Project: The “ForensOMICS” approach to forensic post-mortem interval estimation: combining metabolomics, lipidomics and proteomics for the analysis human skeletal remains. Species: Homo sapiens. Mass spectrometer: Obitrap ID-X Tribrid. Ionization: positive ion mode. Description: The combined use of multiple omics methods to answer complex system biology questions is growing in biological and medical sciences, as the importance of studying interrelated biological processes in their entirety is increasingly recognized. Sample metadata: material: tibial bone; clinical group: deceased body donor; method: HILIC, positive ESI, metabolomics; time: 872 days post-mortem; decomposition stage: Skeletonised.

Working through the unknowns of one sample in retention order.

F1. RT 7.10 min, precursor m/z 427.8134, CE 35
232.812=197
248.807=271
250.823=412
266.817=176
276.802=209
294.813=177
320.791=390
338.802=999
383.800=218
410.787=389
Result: Likely inorganic or metal-containing ion. Estimated probability 0.80.

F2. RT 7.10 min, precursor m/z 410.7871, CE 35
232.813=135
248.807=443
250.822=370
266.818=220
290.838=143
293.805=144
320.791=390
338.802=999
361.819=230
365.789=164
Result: Likely inorganic or metal-containing ion. Estimated probability 0.80.

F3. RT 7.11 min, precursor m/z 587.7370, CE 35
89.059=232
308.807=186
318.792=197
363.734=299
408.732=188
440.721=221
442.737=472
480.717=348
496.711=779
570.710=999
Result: Likely inorganic or metal-containing ion. Estimated probability 0.80.

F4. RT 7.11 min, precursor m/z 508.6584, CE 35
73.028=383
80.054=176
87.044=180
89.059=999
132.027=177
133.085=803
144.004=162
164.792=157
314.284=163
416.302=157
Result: No annotation. The spectrum may be mixed.

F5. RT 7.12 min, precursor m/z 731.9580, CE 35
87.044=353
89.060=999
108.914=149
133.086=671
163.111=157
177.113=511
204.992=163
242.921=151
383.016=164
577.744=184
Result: No annotation. The spectrum may be mixed.

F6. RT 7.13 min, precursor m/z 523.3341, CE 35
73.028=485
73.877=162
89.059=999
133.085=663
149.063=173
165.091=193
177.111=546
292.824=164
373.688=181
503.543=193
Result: Candidate ion formulas, none certain: C26H48N2NaO7+, score 0.25. The spectrum may be mixed.

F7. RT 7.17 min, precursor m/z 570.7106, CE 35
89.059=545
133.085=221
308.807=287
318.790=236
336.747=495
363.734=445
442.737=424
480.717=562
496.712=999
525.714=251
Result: Likely inorganic or metal-containing ion. Estimated probability 0.80.

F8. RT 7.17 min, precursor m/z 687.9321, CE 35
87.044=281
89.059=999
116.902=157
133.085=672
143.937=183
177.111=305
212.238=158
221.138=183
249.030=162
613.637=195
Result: Unknown. The spectrum may be mixed.

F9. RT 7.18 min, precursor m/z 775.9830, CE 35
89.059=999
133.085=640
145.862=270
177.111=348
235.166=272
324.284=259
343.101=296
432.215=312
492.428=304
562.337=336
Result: Unknown. The spectrum may be mixed.

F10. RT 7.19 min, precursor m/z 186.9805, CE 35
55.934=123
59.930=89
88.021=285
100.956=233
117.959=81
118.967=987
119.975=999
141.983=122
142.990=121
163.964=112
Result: Likely inorganic or metal-containing ion. Estimated probability 0.80. The spectrum may be mixed.

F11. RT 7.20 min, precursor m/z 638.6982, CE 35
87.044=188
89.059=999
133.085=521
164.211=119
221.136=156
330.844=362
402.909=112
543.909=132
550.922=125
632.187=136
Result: Unassigned. The spectrum may be mixed.

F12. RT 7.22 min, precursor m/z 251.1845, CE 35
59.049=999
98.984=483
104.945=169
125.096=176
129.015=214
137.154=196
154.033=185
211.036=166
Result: Tentative composition C12H27O5+. Much of the strong signal is not assigned to this ion.

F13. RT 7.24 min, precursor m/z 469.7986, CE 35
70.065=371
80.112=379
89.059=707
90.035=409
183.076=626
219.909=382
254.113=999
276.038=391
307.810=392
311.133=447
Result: Likely inorganic or metal-containing ion. A better scan would help confirm this. Estimated probability 0.78.

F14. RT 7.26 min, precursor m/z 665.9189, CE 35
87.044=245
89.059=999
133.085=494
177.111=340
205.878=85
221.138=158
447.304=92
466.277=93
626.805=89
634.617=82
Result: Unassigned. The spectrum may be mixed.

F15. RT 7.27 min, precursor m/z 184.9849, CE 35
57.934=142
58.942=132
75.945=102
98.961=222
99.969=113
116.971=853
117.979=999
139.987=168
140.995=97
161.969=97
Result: Likely inorganic or metal-containing ion. Estimated probability 0.80.

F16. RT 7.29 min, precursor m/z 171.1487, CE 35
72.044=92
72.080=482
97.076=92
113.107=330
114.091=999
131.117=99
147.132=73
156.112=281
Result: C9H19N2O+; most likely C9H18N2O as [M+H]+. No structure assigned. Estimated probability 0.88.
Chance of each structure for C9H18N2O [M+H]+: N-[4-(prop-2-enylamino)butyl]acetamide, C=CCNCCCCNC(C)=O: 0.09; N-[4-(prop-1-en-2-ylamino)butyl]acetamide, C=C(C)NCCCCNC(C)=O: 0.05; other: 0.86

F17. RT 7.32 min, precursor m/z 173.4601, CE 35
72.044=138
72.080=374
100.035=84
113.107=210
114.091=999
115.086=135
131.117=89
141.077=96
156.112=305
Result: No annotation. The spectrum may be mixed.

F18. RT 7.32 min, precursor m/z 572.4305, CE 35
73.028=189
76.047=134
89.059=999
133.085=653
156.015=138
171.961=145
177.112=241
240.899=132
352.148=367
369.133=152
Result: No confident match or formula. The spectrum may be mixed.

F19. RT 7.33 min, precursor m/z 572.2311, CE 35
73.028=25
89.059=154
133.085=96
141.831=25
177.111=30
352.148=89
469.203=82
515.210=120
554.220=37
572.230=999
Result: C25H35N5NaO9+; most likely C25H35N5O9 as [M+Na]+. No structure assigned. A better scan would help confirm this. Estimated probability 0.84. The spectrum may be mixed.

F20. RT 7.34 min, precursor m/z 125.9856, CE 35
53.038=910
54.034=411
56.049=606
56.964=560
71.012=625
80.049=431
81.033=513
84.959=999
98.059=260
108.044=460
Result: No annotation. The spectrum may be mixed.

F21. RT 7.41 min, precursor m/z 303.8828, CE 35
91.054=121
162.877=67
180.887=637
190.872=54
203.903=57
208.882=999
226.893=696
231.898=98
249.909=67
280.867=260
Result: Likely inorganic or metal-containing ion. Estimated probability 0.80.

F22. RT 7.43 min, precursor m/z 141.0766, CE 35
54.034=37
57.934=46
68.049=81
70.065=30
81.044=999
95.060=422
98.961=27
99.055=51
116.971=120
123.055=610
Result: C5H9N4O+; most likely C5H8N4O as [M+H]+. No structure assigned. The spectrum may be mixed.

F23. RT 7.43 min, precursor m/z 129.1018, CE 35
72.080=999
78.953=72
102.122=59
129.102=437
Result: C6H13N2O+; most likely C6H12N2O as [M+H]+. No structure assigned. Estimated probability 0.82.

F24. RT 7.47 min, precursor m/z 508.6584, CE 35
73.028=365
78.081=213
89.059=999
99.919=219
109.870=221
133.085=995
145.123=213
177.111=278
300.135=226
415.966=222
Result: No confident match or formula. The spectrum may be mixed.

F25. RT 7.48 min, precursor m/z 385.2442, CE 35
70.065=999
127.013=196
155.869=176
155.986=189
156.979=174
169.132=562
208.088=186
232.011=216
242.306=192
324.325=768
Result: C18H33N4O5+; most likely C18H32N4O5 as [M+H]+. No structure assigned. Likely class: Polypeptides. A better scan would help confirm this. Estimated probability 0.89.

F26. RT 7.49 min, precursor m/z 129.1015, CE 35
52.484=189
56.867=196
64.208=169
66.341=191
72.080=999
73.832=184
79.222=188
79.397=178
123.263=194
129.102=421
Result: Composition C6H13N2O+; not identified further. A better scan would help confirm this. Much of the strong signal is not assigned to this ion.

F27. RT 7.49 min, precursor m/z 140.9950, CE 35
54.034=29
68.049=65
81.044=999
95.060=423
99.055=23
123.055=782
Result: Likely inorganic or metal-containing ion. A better scan would help confirm this. Estimated probability 0.71. The spectrum may be mixed.

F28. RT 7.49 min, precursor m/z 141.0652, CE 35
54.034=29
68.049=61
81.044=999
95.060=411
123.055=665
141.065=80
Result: [M+H]+ of C6H8N2O2, probably imidazole propionate, O=C(O)CCc1c[nH]cn1. Likely class: Azoles. Estimated probability 0.70.
Chance of each structure for C6H8N2O2 [M+H]+: imidazole propionate, O=C(O)CCc1c[nH]cn1: 0.70; other: 0.30

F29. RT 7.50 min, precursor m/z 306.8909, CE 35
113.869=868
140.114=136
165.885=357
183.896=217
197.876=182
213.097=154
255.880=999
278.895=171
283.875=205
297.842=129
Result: Likely inorganic or metal-containing ion. Estimated probability 0.80.

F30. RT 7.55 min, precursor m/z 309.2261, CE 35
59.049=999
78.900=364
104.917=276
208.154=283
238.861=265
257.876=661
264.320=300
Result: Tentatively PPG (5), CC(O)COC(C)COC(C)COC(C)COC(C)CO (C15H32O6, [M+H]+). Much of the strong signal is not assigned to this ion. The spectrum may be mixed.

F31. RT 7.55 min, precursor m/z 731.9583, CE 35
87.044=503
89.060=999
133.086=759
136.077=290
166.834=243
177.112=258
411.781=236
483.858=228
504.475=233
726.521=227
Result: No confident match or formula. The spectrum may be mixed.

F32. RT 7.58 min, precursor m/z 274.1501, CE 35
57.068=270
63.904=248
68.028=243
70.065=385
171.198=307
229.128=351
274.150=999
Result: Tentative composition C10H20N5O4+. A better scan would help confirm this.

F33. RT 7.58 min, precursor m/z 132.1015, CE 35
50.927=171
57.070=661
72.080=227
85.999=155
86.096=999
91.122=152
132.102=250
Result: C6H14NO2+; most likely C6H13NO2 as [M+H]+. No structure assigned. Likely class: Carboxylic acids and derivatives. Estimated probability 0.90.
Chance of each structure for C6H13NO2 [M+H]+: 2-(butylamino)acetic acid, CCCCNCC(=O)O: 0.20; N-Isobutylglycine, CC(C)CNCC(=O)O: 0.03; Isoleucine, CCC(C)C(N)C(=O)O: 0.03; other: 0.74

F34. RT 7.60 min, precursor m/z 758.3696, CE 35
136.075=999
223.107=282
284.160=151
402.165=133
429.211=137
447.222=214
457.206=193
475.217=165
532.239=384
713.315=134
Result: Unknown.
